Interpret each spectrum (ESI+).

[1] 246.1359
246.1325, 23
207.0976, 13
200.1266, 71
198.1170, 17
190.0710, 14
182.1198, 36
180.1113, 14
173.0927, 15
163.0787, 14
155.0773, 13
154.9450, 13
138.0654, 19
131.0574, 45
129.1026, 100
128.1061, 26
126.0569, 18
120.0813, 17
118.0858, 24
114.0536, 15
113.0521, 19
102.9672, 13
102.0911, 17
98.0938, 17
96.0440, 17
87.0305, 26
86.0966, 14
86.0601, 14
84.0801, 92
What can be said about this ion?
Neutral losses: CH2O2 + H2O to 182.1198. Fragments with one fitting formula: 86.0966 C5H12N+, 86.0601 C4H8NO+, 84.0801 C5H10N+. Commonly read as 84.0801 (lysine or pipecolate immonium), though other structures fit. No formula scored well. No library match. Observed at 59 s.

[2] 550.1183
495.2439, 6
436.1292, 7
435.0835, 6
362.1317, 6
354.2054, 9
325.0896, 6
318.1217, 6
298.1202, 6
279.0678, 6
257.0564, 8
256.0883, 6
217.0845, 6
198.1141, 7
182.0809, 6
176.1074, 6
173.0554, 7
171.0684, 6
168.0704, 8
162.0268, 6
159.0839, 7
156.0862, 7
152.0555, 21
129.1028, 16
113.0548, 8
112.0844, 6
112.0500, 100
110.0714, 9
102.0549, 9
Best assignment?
Likely formula C18H24N5O13P ([M+H]+, ion C18H25N5O13P+). This scan alone may not settle the call. Estimated probability 0.73. Observed at 63 s.
Ranked candidates for C18H24N5O13P [M+H]+: Nc1ccn(C2OC(CO)C(OP(=O)(O)OCC3OC(n4ccc(=O)[nH]c4=O)C(O)C3O)C2O)c(=O)n1 0.25 | Nc1ccn(C2OC(COP(=O)(O)OC3C(CO)OC(n4ccc(=O)[nH]c4=O)C3O)C(O)C2O)c(=O)n1 0.17 | Nc1ccn(C2OC(COP(=O)(O)OC3C(O)C(CO)OC3n3ccc(=O)[nH]c3=O)C(O)C2O)c(=O)n1 0.06 | Nc1ccn(C2OC(CO)C(OP(=O)(O)C(O)C3OC(n4ccc(=O)[nH]c4=O)C(O)C3O)C2O)c(=O)n1 0.03 | Nc1ccn(C2OC(CO)C(C(OP(=O)(O)O)C3OC(n4ccc(=O)[nH]c4=O)C(O)C3O)C2O)c(=O)n1 0.03 | none of these 0.46
Peaks: 102.0549 C4H8NO2+ | 110.0714 C5H8N3+ | 112.0500 C4H6N3O+ | 129.1028 C6H13N2O+ | 173.0554 C6H9N2O4+ | 176.1074 C11H14NO+

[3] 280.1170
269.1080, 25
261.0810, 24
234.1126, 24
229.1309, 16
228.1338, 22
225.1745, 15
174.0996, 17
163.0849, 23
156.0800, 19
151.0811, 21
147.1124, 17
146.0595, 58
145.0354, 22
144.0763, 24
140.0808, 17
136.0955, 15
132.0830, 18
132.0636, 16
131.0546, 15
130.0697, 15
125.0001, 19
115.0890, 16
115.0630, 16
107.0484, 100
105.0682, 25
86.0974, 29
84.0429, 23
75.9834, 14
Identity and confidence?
Likely formula C14H17NO5 ([M+H]+, ion C14H18NO5+). Some main peaks are unassigned, so the spectrum may be mixed. Observed at 83 s.

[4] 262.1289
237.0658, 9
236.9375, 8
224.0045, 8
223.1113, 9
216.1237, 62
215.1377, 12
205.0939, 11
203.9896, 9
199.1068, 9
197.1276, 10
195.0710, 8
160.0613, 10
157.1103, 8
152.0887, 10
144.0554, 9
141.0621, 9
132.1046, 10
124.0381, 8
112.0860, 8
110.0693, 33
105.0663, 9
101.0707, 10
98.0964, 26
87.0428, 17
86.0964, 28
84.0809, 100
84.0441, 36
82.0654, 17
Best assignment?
Likely formula C11H19NO6 ([M+H]+, ion C11H20NO6+). This scan alone may not settle the call. Estimated probability 0.71. Observed at 90 s.
Ranked candidates for C11H19NO6 [M+H]+: Leucinopine, CC(C)CC(NC(CCC(=O)O)C(=O)O)C(=O)O 0.12 | COC(=O)CCC(NC(=O)OC(C)(C)C)C(=O)O 0.04 | none of these 0.84
Peaks: 82.0654 C5H8N+ | 84.0441 C4H6NO+ | 84.0809 C5H10N+ | 86.0964 C5H12N+ | 87.0428 C4H7O2+ | 98.0964 C6H12N+ | 124.0381 C6H6NO2+ | 160.0613 C6H10NO4+ | 216.1237 C10H18NO4+

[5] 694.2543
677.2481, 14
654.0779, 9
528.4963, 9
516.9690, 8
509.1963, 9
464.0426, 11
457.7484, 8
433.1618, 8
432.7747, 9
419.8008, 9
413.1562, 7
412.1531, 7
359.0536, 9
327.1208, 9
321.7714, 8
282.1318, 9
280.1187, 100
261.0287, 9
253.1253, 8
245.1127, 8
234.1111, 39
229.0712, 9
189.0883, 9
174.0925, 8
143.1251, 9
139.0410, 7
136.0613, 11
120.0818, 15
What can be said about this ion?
Tentative composition C29H44NO18+. This scan alone may not settle the call. Estimated probability 0.74. Observed at 92 s.
Peaks: 229.0712 C10H13O6+ | 234.1111 C13H16NO3+ | 280.1187 C14H18NO5+ | 282.1318 C14H20NO5+ | 327.1208 C19H19O5+ | 359.0536 C21H11O6+

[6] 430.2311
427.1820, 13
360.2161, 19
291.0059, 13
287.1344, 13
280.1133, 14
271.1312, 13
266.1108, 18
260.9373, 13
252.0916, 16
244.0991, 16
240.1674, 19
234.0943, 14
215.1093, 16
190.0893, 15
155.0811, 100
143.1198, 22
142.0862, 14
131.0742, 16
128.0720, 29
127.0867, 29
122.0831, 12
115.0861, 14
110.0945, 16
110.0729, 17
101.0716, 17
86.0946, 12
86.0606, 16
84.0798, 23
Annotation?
Fragments with one fitting formula: 115.0861 C5H11N2O+, 101.0716 C4H9N2O+, 86.0606 C4H8NO+, 84.0798 C5H10N+. Commonly read as 84.0798 (lysine or pipecolate immonium), though other structures fit. No formula scored well. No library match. Observed at 114 s.

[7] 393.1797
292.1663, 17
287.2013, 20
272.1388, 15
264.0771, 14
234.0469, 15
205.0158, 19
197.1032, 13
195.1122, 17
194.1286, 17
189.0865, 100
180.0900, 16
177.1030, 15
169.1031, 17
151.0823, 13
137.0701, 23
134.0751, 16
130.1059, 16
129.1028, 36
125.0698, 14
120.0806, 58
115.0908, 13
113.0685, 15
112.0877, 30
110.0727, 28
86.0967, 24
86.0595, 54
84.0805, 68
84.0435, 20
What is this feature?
Tentative composition C18H25N4O6+. This scan alone may not settle the call. Estimated probability 0.77. Observed at 131 s.
Peaks: 84.0435 C4H6NO+ | 84.0805 C5H10N+ | 86.0595 C4H8NO+ | 86.0967 C5H12N+ | 112.0877 C5H10N3+ | 120.0806 C8H10N+ | 125.0698 C6H9N2O+ | 129.1028 C6H13N2O+ | 137.0701 C7H9N2O+ | 177.1030 C10H13N2O+ | 189.0865 C7H13N2O4+ | 194.1286 C10H16N3O+ | 195.1122 C10H15N2O2+ | 264.0771 C15H10N3O2+ | 272.1388 C15H18N3O2+ | 292.1663 C15H22N3O3+

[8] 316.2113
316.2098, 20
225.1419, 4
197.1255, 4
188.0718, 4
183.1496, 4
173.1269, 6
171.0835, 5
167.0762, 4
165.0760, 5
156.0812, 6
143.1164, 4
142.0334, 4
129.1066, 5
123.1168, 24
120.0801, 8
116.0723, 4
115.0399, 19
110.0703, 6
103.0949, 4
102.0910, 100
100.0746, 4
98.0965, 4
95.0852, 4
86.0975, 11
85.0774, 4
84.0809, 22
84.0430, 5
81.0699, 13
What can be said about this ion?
Likely formula C16H29NO5 ([M+H]+, ion C16H30NO5+). This scan alone may not settle the call. Estimated probability 0.73. Observed at 145 s.
Ranked candidates for C16H29NO5 [M+H]+: COC(=O)CCC(=O)OCCN1C(C)(C)CC(O)CC1(C)C 0.29 | none of these 0.71
Peaks: 81.0699 C6H9+ | 84.0430 C4H6NO+ | 84.0809 C5H10N+ | 86.0975 C5H12N+ | 95.0852 C7H11+ | 98.0965 C6H12N+ | 102.0910 C5H12NO+ | 115.0399 C5H7O3+ | 120.0801 C8H10N+ | 123.1168 C9H15+ | 156.0812 C11H10N+ | 165.0760 C6H13O5+ | 316.2098 precursor

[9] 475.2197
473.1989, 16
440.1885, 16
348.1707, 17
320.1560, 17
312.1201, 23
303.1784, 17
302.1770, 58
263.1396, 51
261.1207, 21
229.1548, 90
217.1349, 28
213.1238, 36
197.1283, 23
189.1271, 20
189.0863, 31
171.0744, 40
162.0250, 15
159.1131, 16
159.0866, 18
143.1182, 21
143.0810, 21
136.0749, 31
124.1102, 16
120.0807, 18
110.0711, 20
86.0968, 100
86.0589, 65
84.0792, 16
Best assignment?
Likely formula C20H34N4O7S ([M+H]+, ion C20H35N4O7S+). This scan alone may not settle the call. Estimated probability 0.79. Observed at 153 s.
Ranked candidates for C20H34N4O7S [M+H]+: CCC(C)C(NC(=O)C1CCCN1C(=O)C(CCSC)NC(=O)C(N)CC(=O)O)C(=O)O (in silico) 0.08 | CSCCC(NC(=O)C(N)CC(=O)O)C(=O)N1CCCC1C(=O)NC(CC(C)C)C(=O)O (in silico) 0.03 | none of these 0.89
Peaks: 86.0589 C4H8NO+ | 86.0968 C5H12N+ | 110.0711 C5H8N3+ | 120.0807 C8H10N+ | 136.0749 C8H10NO+ | 143.0810 C6H11N2O2+ | 143.1182 C7H15N2O+ | 159.0866 C5H11N4O2+ | 159.1131 C7H15N2O2+ | 189.0863 C7H13N2O4+ | 189.1271 C13H17O+ | 197.1283 C10H17N2O2+ | 213.1238 C10H17N2O3+ | 229.1548 C11H21N2O3+ | 263.1396 C14H19N2O3+

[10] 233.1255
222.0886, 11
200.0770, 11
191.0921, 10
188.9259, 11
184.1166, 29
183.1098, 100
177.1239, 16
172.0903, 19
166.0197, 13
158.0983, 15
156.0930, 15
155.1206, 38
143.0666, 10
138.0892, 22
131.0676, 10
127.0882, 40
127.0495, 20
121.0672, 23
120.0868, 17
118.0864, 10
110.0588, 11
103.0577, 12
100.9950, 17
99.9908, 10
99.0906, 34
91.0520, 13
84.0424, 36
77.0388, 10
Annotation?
Tentative composition C11H18N2NaO2+. This ion alone may not settle the call. Observed at 158 s.

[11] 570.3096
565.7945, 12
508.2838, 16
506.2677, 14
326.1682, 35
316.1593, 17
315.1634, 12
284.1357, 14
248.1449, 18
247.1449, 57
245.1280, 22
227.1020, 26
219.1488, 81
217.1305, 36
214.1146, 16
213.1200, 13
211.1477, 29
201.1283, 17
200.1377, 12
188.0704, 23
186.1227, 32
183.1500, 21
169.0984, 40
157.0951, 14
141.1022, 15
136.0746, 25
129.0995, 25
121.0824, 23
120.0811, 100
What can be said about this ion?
Fragments with one fitting formula: 120.0811 C8H10N+. Commonly read as 120.0811 (phenylalanine immonium), though other structures fit. No formula scored well. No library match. Observed at 164 s.

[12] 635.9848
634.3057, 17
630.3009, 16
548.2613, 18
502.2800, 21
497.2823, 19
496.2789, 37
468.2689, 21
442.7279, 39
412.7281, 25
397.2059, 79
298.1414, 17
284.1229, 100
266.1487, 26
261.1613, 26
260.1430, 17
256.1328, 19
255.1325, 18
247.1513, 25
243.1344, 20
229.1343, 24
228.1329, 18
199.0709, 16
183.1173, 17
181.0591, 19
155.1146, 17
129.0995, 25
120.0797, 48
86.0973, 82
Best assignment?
Fragments with one fitting formula: 86.0973 C5H12N+. Commonly read as 86.0973 (leucine or isoleucine immonium), though other structures fit. No formula scored well. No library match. Observed at 168 s.

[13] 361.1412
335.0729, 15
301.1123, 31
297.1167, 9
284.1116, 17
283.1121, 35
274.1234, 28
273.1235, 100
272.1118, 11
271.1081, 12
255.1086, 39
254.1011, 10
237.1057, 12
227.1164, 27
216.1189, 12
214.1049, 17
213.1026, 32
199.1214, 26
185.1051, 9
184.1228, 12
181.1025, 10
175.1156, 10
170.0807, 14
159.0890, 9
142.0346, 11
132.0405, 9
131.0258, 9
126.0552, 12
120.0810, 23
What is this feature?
Tentative composition C18H21N2O6+. This scan alone may not settle the call. Estimated probability 0.78. Observed at 178 s.
Peaks: 120.0810 C8H10N+ | 126.0552 C6H8NO2+ | 142.0346 C2H8NO6+ | 170.0807 C8H12NO3+ | 199.1214 C13H15N2+ | 213.1026 C13H13N2O+ | 227.1164 C14H15N2O+ | 254.1011 C12H16NO5+ | 271.1081 C15H15N2O3+ | 272.1118 C12H18NO6+ | 273.1235 C15H17N2O3+ | 284.1116 C13H18NO6+

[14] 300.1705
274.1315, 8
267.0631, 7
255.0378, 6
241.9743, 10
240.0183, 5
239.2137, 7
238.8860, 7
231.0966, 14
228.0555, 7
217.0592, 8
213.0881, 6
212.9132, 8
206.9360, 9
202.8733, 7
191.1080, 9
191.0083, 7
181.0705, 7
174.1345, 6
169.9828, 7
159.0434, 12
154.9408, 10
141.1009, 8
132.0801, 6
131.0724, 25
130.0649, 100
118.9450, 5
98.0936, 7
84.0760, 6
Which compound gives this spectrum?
Likely formula C17H21N3O2 ([M+H]+, ion C17H22N3O2+). Estimated probability 0.85. Observed at 189 s.
Peaks: 130.0649 C9H8N+ | 132.0801 C9H10N+ | 141.1009 C7H13N2O+ | 159.0434 C10H7O2+

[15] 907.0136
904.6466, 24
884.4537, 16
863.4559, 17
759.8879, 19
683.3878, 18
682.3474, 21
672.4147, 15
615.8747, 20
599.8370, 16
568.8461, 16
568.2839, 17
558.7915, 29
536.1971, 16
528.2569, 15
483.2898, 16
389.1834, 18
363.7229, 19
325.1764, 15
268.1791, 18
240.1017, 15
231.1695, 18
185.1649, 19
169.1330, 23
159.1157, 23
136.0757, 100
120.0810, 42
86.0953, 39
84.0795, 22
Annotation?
Fragments with one fitting formula: 120.0810 C8H10N+, 86.0953 C5H12N+, 84.0795 C5H10N+. Commonly read as 120.0810 (phenylalanine immonium), 86.0953 (leucine or isoleucine immonium), 84.0795 (lysine or pipecolate immonium), though other structures fit. No formula scored well. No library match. Observed at 213 s.

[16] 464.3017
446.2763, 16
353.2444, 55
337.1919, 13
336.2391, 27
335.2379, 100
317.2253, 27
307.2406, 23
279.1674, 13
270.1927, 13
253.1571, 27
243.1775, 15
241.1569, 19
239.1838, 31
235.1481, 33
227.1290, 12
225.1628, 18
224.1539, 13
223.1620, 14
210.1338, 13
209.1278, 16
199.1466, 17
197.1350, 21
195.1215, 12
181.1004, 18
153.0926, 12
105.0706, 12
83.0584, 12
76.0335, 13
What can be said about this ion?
Tentative composition C26H42NO6+. Class: Steroids and steroid derivatives. Estimated probability 0.56. Observed at 231 s.
Ranked candidates for C26H41NO6 [M+H]+: 7-oxo-glycodeoxycholate, CC(CCC(=O)NCC(=O)O)C1CCC2C3C(=O)CC4CC(O)CCC4(C)C3CC(O)C12C 0.16 | none of these 0.84
Peaks: 105.0706 C8H9+ | 181.1004 C14H13+ | 195.1215 C8H19O5+ | 199.1466 C15H19+ | 210.1338 C8H20NO5+ | 225.1628 C17H21+ | 227.1290 C12H19O4+ | 235.1481 C18H19+ | 241.1569 C17H21O+ | 253.1571 C18H21O+ | 307.2406 C23H31+ | 317.2253 C24H29+ | 335.2379 C24H31O+ | 353.2444 C24H33O2+

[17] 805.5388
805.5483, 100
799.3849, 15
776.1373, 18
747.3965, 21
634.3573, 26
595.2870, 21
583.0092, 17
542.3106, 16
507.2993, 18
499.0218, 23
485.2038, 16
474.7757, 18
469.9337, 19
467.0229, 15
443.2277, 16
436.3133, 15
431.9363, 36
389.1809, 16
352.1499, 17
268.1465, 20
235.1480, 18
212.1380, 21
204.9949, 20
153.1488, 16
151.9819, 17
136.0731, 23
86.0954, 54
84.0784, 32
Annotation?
Fragments with one fitting formula: 86.0954 C5H12N+. Commonly read as 86.0954 (leucine or isoleucine immonium), though other structures fit. No formula scored well. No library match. Observed at 278 s.

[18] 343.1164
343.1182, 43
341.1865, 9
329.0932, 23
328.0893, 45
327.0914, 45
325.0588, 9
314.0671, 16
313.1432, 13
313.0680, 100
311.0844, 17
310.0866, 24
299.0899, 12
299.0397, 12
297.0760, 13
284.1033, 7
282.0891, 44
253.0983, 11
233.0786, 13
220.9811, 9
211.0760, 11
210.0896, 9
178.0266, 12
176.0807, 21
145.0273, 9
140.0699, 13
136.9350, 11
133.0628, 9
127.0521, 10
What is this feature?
Likely formula C19H18O6 ([M+H]+, ion C19H19O6+). Observed at 299 s.

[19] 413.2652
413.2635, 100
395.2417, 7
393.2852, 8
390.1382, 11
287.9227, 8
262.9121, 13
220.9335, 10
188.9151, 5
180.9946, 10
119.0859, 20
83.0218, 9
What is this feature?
Tentative composition C24H38NaO4+. This scan alone may not settle the call. Observed at 329 s.

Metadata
Species: Selenomonas noxia
MS platform: maXis
Preparation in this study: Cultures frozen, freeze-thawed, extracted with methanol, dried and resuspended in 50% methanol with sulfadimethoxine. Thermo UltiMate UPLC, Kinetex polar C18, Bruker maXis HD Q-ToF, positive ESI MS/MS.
Sample metadata: medium: fecal culture medium with bile salts; extract: methanol; method: polar C18 reverse phase, positive ESI, maXis Q-ToF; time: 72 h anaerobic incubation; material: bacterial culture; strain: Selenomonas noxia F0398
Data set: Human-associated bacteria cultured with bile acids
